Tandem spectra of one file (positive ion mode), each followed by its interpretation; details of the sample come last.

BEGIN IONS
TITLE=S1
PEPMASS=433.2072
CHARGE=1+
83.0497 71 C5H7O+
101.0600 20
111.0443 142 C6H7O2+
113.0600 22
127.0755 46 C7H11O2+
129.0547 50 C6H9O3+
155.0702 999 C8H11O3+
156.0736 109
173.0808 212 C8H13O4+
174.0840 22
199.0963 24
217.1069 151 C10H17O5+
218.1105 20
261.1331 24
345.1538 26
389.1803 81 C18H29O9+ (C2H4O lost)
390.1837 25
433.2066 336 C20H33O10+ (precursor)
END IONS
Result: [M+H]+ of C20H32O10; best candidate, uncertain: 1,4,7,14,17,20-hexaoxacyclohexacosane-8,13,21,26-tetrone, O=C1CCCCC(=O)OCCOCCOC(=O)CCCCC(=O)OCCOCCO1. Likely class: Carboxylic acids and derivatives. Retention 133 s.
Possible structures for C20H32O10 [M+H]+ (probability): 1,4,7,14,17,20-hexaoxacyclohexacosane-8,13,21,26-tetrone, O=C1CCCCC(=O)OCCOCCOC(=O)CCCCC(=O)OCCOCCO1 (67%) | not listed (33%)

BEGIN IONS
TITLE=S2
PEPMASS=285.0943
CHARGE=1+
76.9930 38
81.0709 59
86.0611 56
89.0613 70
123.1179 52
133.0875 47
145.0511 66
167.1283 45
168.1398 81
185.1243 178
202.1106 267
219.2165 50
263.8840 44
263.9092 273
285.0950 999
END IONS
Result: Ion formula probably C11H18NaO7+. This ion alone may not settle the call. Retention 131 s.

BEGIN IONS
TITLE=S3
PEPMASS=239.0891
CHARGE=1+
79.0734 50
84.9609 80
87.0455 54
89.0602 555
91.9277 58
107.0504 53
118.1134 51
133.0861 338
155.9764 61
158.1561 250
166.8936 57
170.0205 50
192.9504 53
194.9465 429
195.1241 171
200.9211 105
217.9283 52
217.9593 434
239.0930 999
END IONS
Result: The ion is C10H16NaO5+. This ion alone may not settle the call. Retention 134 s.

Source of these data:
Source: Homo sapiens
MS platform: Q Exactive
Preparation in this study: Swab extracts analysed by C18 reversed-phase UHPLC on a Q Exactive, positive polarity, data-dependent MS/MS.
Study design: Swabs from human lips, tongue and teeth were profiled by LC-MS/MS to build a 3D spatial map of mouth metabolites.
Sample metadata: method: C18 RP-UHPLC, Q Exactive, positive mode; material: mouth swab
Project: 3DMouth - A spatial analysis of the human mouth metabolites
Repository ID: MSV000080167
